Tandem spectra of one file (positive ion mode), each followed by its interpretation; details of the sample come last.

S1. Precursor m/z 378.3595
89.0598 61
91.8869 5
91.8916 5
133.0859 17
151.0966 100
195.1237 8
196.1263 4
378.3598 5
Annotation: Ion formula probably C21H48NO4+. Retention time: 6.5 min.
Structure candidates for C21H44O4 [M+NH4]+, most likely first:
- 2-[2-(2-pentadecoxyethoxy)ethoxy]ethanol, CCCCCCCCCCCCCCCOCCOCCOCCO: 0.47
- something else: 0.53
Fragment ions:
- 378.3598 precursor
- 151.0966 C6H15O4+

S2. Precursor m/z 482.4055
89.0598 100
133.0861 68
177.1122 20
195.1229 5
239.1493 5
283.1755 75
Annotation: Likely formula C25H52O7 ([M+NH4]+, ion C25H56NO7+). Class: Organooxygen compounds. Retention time: 6.5 min.
Structure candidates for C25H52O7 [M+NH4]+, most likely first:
- CCCCCCCCCCCCCOCCOCCOCCOCCOCCOCCO: 0.27
- CCCCCCCCCCCC(C)OCCOCCOCCOCCOCCOCCO (in silico): 0.08
- something else: 0.65
Fragment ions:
- 283.1755 C12H27O7+ (loss of C13H29N)
- 239.1493 C10H23O6+
- 195.1229 C8H19O5+

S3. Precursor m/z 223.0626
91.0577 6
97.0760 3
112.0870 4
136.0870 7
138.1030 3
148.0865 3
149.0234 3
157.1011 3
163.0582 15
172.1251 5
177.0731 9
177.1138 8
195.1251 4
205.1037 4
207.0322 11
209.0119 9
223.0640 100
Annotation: Fragments with one fitting formula: 148.0865 C8H10N3+, 97.0760 C5H9N2+. No confident formula. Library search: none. Retention time: 6.5 min.

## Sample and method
Acquired on: Q Exactive
Study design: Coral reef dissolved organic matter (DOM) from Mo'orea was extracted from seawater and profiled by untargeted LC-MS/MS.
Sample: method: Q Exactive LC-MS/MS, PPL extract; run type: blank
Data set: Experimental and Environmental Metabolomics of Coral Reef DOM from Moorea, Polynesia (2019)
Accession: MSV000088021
